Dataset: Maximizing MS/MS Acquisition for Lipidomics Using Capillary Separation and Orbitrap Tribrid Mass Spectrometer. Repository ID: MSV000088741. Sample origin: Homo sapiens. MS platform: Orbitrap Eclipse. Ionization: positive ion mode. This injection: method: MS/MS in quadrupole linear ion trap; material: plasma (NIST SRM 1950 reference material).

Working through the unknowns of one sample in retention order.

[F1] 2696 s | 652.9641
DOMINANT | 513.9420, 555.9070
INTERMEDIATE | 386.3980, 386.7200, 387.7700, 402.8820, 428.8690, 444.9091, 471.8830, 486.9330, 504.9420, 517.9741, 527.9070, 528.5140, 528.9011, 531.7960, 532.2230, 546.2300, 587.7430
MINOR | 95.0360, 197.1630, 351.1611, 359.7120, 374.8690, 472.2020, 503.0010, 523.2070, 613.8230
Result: Likely inorganic or metal-containing ion. Confidence 0.65.

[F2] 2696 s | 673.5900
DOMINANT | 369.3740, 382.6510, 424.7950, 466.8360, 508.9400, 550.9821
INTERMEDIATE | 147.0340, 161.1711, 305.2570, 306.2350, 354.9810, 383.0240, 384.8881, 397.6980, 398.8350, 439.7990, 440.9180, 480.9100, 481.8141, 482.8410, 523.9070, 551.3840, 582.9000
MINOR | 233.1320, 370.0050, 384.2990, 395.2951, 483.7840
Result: Likely inorganic or metal-containing ion. Confidence 0.65.

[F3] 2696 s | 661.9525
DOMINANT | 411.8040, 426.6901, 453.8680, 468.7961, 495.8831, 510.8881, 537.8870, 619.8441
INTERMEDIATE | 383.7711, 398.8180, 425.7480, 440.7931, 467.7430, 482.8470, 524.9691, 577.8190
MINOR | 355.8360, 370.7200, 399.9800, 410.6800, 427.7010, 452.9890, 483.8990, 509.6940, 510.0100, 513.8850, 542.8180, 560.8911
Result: Likely inorganic or metal-containing ion. Confidence 0.65.

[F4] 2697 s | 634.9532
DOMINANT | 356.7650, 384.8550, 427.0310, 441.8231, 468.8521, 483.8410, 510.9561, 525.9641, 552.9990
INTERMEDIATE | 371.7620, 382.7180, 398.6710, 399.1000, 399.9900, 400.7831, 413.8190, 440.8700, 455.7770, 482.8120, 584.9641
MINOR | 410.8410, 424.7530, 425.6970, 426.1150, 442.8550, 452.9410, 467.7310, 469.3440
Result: Likely inorganic or metal-containing ion. Confidence 0.65.

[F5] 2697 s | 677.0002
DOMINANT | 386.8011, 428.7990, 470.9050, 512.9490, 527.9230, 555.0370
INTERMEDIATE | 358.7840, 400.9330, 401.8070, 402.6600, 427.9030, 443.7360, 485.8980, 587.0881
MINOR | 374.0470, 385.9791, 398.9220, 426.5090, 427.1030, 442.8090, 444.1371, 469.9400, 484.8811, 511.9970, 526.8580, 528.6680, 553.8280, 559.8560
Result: Likely inorganic or metal-containing ion. Confidence 0.65.

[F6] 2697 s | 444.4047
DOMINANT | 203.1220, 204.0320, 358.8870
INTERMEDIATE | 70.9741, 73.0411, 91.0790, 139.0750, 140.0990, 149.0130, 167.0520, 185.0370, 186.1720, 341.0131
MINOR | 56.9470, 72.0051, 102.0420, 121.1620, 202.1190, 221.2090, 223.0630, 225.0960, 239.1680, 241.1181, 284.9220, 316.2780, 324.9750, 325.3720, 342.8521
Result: Tentative composition C26H54NO4+. Some main peaks are unassigned, so the spectrum may be mixed.

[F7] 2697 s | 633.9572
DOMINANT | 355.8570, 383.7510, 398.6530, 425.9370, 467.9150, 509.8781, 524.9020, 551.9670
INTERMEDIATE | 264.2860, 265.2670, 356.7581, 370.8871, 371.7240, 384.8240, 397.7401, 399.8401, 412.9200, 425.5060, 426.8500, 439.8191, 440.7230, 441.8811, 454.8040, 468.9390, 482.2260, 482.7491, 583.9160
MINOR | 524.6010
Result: Likely inorganic or metal-containing ion. Confidence 0.65.

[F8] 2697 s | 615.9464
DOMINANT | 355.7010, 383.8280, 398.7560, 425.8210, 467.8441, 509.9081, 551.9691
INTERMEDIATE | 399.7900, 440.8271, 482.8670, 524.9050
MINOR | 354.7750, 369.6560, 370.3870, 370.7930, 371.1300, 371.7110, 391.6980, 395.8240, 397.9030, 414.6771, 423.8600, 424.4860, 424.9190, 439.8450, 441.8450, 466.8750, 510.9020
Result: Likely inorganic or metal-containing ion. Confidence 0.65.

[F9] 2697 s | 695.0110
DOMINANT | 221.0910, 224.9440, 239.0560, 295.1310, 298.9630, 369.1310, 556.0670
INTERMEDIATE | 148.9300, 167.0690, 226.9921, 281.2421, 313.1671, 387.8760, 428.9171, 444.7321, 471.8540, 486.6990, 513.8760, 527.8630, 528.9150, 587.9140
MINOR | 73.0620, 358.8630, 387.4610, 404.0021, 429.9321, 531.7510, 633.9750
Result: Likely inorganic or metal-containing ion. This scan alone may not settle the call. Confidence 0.77.

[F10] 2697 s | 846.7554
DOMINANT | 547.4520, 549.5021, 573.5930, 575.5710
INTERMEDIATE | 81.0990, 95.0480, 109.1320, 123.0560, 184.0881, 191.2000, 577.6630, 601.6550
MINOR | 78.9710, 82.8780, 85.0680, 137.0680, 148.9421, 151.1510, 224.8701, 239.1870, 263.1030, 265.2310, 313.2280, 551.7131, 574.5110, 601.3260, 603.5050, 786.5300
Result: Fragment formulas: 577.6630 C41H85+, 95.0480 C6H7O+. Tentative composition C53H100NO6+.

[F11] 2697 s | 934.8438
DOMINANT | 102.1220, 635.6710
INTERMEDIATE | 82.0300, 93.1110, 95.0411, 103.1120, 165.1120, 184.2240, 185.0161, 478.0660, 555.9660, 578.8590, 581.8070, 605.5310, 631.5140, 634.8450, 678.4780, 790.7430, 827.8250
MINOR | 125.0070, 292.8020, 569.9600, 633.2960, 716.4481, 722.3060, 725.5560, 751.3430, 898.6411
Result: No annotation.

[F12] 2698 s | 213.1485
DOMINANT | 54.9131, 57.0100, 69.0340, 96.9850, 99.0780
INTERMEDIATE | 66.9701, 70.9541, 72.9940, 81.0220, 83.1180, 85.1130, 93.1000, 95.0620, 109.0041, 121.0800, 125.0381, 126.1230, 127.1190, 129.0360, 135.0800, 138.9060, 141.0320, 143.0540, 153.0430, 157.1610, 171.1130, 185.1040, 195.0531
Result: Fragments: 135.0800 C9H11O+, 69.0340 C4H5O+. Tentative composition C12H21O3+. Some main peaks are unassigned, so the spectrum may be mixed.

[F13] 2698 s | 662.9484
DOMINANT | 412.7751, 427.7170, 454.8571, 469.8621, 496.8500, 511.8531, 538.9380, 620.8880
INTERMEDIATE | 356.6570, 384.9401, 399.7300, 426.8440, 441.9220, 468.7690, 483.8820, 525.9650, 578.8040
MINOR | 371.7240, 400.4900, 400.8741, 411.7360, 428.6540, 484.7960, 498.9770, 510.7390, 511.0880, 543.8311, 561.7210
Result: Likely inorganic or metal-containing ion. Confidence 0.65.

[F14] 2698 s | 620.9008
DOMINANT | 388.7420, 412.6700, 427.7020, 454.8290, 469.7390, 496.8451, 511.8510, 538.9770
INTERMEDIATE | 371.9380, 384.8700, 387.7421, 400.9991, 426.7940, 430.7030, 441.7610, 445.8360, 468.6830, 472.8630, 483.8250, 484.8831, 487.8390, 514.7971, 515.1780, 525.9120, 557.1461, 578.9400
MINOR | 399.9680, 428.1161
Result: Likely inorganic or metal-containing ion. Confidence 0.65.

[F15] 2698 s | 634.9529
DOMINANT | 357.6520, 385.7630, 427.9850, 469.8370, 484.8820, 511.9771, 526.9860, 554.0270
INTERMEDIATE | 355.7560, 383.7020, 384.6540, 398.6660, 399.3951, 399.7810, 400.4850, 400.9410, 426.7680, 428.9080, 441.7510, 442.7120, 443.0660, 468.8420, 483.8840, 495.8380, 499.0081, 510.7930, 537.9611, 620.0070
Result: Likely inorganic or metal-containing ion. Confidence 0.65.

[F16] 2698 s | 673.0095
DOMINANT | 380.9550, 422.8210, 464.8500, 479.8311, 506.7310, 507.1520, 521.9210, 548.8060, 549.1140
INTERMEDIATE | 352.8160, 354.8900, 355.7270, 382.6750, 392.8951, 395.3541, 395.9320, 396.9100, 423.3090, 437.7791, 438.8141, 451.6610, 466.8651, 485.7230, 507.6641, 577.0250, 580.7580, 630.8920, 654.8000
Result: Likely inorganic or metal-containing ion. Confidence 0.65.

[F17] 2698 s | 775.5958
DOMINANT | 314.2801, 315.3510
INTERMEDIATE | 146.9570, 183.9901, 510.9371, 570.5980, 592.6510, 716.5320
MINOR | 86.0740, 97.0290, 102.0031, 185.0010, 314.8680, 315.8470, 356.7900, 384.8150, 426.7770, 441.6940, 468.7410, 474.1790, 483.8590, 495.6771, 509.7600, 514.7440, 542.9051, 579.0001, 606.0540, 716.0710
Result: Tentative composition C42H84N2O8P+.

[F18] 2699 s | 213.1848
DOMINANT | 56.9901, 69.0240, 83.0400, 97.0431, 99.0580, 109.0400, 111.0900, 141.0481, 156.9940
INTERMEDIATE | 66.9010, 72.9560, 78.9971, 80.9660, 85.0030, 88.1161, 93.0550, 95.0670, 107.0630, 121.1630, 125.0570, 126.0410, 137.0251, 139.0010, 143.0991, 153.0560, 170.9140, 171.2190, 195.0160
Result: Tentative composition C13H25O2+. Some main peaks are unassigned, so the spectrum may be mixed.

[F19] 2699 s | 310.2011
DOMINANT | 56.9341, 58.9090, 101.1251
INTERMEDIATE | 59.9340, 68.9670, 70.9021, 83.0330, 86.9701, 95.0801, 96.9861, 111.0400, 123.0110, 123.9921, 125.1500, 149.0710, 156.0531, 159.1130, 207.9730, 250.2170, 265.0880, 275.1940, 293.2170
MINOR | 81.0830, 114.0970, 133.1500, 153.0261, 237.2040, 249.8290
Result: Tentative composition C17H28NO4+. Some main peaks are unassigned, so the spectrum may be mixed.
